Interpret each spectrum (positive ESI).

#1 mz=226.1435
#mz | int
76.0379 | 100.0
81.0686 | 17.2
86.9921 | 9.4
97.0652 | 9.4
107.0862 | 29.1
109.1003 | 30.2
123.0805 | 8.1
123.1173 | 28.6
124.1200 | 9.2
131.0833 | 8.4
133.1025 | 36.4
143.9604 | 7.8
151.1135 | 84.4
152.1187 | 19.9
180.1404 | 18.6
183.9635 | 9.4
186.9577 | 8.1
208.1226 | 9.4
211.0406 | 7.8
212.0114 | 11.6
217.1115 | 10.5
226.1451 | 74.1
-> The ion is C12H20NO3+. A better scan would help confirm this. RT 5.7 min.

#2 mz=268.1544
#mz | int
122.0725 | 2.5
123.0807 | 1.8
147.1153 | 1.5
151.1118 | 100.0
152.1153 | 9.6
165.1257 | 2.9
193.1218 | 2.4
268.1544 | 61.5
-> Ion formula probably C14H22NO4+. A better scan would help confirm this. Estimated probability 0.77. RT 6.1 min.
Peak assignments: 151.1118 C10H15O+ (C4H7NO3 lost); 268.1544 C14H22NO4+ (precursor)

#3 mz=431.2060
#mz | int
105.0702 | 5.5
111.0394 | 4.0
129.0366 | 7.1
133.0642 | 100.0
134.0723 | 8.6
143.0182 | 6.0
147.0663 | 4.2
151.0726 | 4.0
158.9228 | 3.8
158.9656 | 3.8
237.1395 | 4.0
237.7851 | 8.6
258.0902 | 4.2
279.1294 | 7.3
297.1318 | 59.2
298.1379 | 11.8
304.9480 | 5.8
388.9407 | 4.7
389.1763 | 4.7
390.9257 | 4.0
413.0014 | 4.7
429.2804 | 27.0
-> Ion formula probably C24H31O7+. Estimated probability 0.67. RT 6.9 min.
Peak assignments: 105.0702 C8H9+; 133.0642 C9H9O+; 143.0182 C2H7O7+; 147.0663 C6H11O4+; 297.1318 C15H21O6+ (C9H10O lost)

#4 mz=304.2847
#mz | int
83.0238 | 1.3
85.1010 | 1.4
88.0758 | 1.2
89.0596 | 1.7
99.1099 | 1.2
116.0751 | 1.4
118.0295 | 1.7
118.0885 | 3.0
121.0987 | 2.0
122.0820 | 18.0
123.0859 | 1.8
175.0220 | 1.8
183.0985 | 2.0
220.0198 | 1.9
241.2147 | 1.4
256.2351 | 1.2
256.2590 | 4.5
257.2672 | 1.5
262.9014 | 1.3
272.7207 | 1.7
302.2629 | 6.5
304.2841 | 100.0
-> Ion formula probably C17H38NO3+. RT 6.9 min.

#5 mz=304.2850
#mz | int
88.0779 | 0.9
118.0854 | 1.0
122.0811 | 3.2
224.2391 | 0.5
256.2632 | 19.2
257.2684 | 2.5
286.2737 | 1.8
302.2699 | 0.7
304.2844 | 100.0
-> [M+H]+ of C17H37NO3; a weak lead is N,N-bis(2-hydroxyethyl)tridecan-1-amine oxide, CCCCCCCCCCCCC[N+]([O-])(CCO)CCO or something close to it. Class: Organonitrogen compounds. Estimated probability 0.52. RT 7.0 min.
Ranked candidates for C17H37NO3 [M+H]+: N,N-bis(2-hydroxyethyl)tridecan-1-amine oxide, CCCCCCCCCCCCC[N+]([O-])(CCO)CCO (40%); something else (60%)
Peak assignments: 118.0854 C5H12NO2+ (C12H26O lost); 122.0811 C4H12NO3+ (C13H26 lost); 256.2632 C16H34NO+ (CH4O2 lost); 286.2737 C17H36NO2+ (H2O lost); 304.2844 C17H38NO3+ (precursor)

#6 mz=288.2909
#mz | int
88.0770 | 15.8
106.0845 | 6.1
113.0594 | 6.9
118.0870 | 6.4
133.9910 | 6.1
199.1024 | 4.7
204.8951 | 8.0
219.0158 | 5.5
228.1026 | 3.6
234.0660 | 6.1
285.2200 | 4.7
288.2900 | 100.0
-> Ion formula probably C17H38NO2+. RT 6.6 min.

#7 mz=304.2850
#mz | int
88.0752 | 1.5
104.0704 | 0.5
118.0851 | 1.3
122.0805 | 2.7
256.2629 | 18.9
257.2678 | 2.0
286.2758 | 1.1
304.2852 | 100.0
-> [M+H]+ of C17H37NO3; a weak lead is N,N-bis(2-hydroxyethyl)tridecan-1-amine oxide, CCCCCCCCCCCCC[N+]([O-])(CCO)CCO or something close to it. Class: Organonitrogen compounds. Estimated probability 0.52. RT 7.0 min.
Ranked candidates for C17H37NO3 [M+H]+: N,N-bis(2-hydroxyethyl)tridecan-1-amine oxide, CCCCCCCCCCCCC[N+]([O-])(CCO)CCO (40%); something else (60%)
Peak assignments: 88.0752 C4H10NO+; 122.0805 C4H12NO3+ (C13H26 lost); 256.2629 C16H34NO+ (CH4O2 lost); 286.2758 C17H36NO2+ (H2O lost); 304.2852 C17H38NO3+ (precursor)

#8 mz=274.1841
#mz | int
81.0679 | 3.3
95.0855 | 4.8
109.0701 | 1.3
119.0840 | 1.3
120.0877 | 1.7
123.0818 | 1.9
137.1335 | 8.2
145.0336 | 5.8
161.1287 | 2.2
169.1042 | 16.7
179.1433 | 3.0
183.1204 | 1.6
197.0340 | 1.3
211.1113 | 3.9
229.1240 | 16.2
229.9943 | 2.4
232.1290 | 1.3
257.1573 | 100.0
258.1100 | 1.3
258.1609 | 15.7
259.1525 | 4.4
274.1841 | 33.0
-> Ion formula probably C14H28NO2S+. Estimated probability 0.61. RT 5.8 min.
Peak assignments: 95.0855 C7H11+ (C7H17NO2S lost); 137.1335 C10H17+ (C4H11NO2S lost); 169.1042 C10H17S+ (C4H11NO2 lost); 257.1573 C14H25O2S+ (NH3 lost); 274.1841 C14H28NO2S+ (precursor)

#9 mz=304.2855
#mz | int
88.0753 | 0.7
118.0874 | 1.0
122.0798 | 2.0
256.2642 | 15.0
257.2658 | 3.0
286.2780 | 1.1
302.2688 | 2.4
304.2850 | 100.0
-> [M+H]+ of C17H37NO3; a weak lead is N,N-bis(2-hydroxyethyl)tridecan-1-amine oxide, CCCCCCCCCCCCC[N+]([O-])(CCO)CCO or something close to it. Estimated probability 0.52. RT 7.1 min.
Ranked candidates for C17H37NO3 [M+H]+: N,N-bis(2-hydroxyethyl)tridecan-1-amine oxide, CCCCCCCCCCCCC[N+]([O-])(CCO)CCO (40%); something else (60%)
Peak assignments: 88.0753 C4H10NO+; 118.0874 C5H12NO2+ (C12H26O lost); 256.2642 C16H34NO+ (CH4O2 lost); 304.2850 C17H38NO3+ (precursor)

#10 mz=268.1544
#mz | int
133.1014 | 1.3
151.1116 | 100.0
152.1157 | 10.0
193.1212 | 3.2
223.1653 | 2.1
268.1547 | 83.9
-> Ion formula probably C14H22NO4+. A better scan would help confirm this. Estimated probability 0.77. RT 6.1 min.
Peak assignments: 151.1116 C10H15O+ (C4H7NO3 lost); 268.1547 C14H22NO4+ (precursor)

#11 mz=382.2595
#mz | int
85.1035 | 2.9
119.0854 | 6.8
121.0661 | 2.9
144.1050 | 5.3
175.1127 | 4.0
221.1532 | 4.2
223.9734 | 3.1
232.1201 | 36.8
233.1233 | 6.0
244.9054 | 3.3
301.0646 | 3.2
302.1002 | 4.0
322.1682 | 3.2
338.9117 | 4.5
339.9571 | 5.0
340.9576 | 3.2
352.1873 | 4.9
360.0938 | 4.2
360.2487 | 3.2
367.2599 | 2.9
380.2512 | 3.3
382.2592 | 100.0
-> A weak lead: CAR 12:0;O, C19H37NO5, [M+Na]+. This ion alone may not settle the call. Estimated probability 0.63. RT 6.1 min.
Peak assignments: 119.0854 C9H11+; 121.0661 C8H9O+; 175.1127 C12H15O+; 221.1532 C12H22NaO2+ (C7H15NO3 lost); 232.1201 C10H18NO5+ (C9H19Na lost); 382.2592 C19H37NNaO5+ (precursor)

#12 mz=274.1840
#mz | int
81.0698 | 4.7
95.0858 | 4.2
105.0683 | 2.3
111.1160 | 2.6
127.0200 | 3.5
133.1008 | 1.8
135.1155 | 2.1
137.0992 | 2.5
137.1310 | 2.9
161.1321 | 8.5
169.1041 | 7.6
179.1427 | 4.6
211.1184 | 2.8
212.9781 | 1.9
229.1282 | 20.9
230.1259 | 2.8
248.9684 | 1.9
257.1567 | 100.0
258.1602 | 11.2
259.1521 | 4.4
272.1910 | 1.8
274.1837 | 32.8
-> Ion formula probably C14H28NO2S+. Estimated probability 0.61. RT 5.9 min.
Peak assignments: 81.0698 C6H9+ (C8H19NO2S lost); 95.0858 C7H11+ (C7H17NO2S lost); 161.1321 C12H17+ (C2H11NO2S lost); 169.1041 C10H17S+ (C4H11NO2 lost); 179.1427 C12H19O+ (C2H9NOS lost); 257.1567 C14H25O2S+ (NH3 lost); 274.1837 C14H28NO2S+ (precursor)

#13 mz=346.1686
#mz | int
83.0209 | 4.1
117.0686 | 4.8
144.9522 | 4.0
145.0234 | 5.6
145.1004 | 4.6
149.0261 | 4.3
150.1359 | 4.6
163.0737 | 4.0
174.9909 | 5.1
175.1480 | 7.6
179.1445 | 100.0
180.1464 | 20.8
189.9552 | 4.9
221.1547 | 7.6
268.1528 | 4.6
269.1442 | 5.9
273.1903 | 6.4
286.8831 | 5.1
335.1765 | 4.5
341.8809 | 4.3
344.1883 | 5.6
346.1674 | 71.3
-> Ion formula probably C16H28NO5S+. Estimated probability 0.57. RT 6.2 min.
Peak assignments: 145.1004 C11H13+; 175.1480 C13H19+ (C3H9NO5S lost); 179.1445 C12H19O+ (C4H9NO4S lost); 221.1547 C14H21O2+ (C2H7NO3S lost); 268.1528 C14H22NO4+ (C2H6OS lost); 269.1442 C11H25O5S+ (C5H3N lost); 346.1674 C16H28NO5S+ (precursor)

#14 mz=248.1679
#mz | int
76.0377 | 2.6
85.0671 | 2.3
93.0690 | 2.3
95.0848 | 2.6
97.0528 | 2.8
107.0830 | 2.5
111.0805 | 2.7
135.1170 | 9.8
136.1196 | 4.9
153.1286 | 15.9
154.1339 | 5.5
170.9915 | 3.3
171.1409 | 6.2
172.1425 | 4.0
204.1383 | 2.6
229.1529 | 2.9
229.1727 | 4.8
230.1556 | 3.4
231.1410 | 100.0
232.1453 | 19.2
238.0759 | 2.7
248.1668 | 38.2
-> Mass differences fit NH3 to 231.1410. Ranked ion formulas (unconfirmed): C12H26NO2S+ 0.65. Top candidate: [M+H]+ of C12H25NO2S. Under C12H26NO2S+: fragments: 231.1410 C12H23O2S+, 153.1286 C10H17O+, 135.1170 C10H15+. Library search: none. RT 5.5 min.

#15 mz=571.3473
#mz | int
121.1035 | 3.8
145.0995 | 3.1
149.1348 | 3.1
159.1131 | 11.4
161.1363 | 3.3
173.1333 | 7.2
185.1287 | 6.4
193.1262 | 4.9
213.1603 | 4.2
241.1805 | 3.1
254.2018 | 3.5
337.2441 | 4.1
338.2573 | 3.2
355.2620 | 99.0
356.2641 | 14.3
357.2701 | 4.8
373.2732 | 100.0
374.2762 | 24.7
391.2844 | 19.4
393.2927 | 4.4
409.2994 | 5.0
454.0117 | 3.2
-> [M+H]+ of C30H50O10; a weak lead is CC(CCC(=O)O)C1CCC2C3C(O)CC4CC(OC5OC(CO)C(O)C(O)C5O)CCC4(C)C3CC(O)C12C or something close to it. Some main peaks are unassigned, so the spectrum may be mixed. RT 5.6 min.

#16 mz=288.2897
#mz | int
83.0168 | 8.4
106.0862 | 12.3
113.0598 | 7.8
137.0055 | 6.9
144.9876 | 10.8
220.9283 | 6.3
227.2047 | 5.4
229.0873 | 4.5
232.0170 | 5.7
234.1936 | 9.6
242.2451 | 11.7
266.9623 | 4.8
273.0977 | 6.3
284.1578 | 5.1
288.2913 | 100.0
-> The ion is C17H38NO2+. RT 6.6 min.

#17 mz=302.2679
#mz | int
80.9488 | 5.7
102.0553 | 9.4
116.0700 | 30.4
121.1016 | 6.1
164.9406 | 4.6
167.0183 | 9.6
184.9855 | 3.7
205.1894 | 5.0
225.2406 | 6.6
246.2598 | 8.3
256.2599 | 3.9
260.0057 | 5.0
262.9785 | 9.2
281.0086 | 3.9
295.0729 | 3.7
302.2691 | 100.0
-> Ion formula probably C17H36NO3+. A better scan would help confirm this. RT 7.1 min.

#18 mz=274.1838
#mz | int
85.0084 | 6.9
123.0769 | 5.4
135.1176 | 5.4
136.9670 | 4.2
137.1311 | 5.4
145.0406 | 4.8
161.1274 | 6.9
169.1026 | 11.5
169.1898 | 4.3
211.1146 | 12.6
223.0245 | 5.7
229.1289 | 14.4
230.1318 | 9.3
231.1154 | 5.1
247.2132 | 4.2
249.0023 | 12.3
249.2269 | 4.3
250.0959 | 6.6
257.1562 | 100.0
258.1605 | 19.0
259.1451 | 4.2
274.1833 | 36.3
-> Ion formula probably C14H28NO2S+. A better scan would help confirm this. Estimated probability 0.76. RT 5.9 min.
Peak assignments: 135.1176 C10H15+ (C4H13NO2S lost); 211.1146 C12H19OS+ (C2H9NO lost); 257.1562 C14H25O2S+ (NH3 lost); 274.1833 C14H28NO2S+ (precursor)

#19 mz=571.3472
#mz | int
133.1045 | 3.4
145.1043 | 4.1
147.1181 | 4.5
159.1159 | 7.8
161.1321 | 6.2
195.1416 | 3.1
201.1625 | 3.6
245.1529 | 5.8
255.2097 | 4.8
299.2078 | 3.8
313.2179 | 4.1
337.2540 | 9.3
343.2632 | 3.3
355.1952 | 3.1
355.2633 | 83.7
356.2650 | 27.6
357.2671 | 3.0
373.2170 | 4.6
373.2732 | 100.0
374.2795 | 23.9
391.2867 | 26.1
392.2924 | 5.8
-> [M+H]+ of C30H50O10; a weak lead is CC(CCC(=O)O)C1CCC2C3C(O)CC4CC(OC5OC(CO)C(O)C(O)C5O)CCC4(C)C3CC(O)C12C or something close to it. RT 5.6 min.

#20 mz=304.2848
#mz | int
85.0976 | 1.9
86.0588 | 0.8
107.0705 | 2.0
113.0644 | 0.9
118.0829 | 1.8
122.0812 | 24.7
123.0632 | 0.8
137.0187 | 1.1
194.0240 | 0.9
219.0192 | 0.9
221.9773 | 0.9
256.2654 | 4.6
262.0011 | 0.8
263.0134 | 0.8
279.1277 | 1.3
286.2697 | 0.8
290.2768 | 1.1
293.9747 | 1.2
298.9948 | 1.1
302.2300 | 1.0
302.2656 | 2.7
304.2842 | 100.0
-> Ion formula probably C17H38NO3+. A better scan would help confirm this. Estimated probability 0.78. RT 6.9 min.
Peak assignments: 107.0705 C4H11O3+ (C13H27N lost); 122.0812 C4H12NO3+ (C13H26 lost); 256.2654 C16H34NO+ (CH4O2 lost); 304.2842 C17H38NO3+ (precursor)

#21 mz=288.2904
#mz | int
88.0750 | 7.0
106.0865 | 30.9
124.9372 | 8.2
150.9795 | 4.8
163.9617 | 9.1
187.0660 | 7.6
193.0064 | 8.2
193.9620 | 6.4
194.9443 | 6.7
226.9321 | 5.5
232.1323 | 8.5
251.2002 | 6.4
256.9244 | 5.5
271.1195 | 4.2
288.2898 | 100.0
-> The ion is C17H38NO2+. RT 6.6 min.

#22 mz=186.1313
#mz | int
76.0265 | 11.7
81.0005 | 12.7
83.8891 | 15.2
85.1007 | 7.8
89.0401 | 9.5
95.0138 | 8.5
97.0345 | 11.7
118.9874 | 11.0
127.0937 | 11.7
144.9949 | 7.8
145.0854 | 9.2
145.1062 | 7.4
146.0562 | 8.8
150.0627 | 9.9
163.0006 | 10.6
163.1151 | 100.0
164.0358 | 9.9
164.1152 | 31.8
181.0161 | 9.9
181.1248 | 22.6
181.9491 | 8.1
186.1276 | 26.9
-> By mass alone: 85.1007 C6H13+. No formula scored well. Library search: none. RT 5.5 min.

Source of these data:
Organism: Mus musculus
Instrument: Bruker impact HD (Q-TOF)
Preparation in this study: Untargeted LC-MS/MS on a Bruker impact HD Q-TOF of extracts from maternal and fetal tissues, serum, urine, feces and cecal content.
This injection: time: embryonic day 17.5; material: urine
Project: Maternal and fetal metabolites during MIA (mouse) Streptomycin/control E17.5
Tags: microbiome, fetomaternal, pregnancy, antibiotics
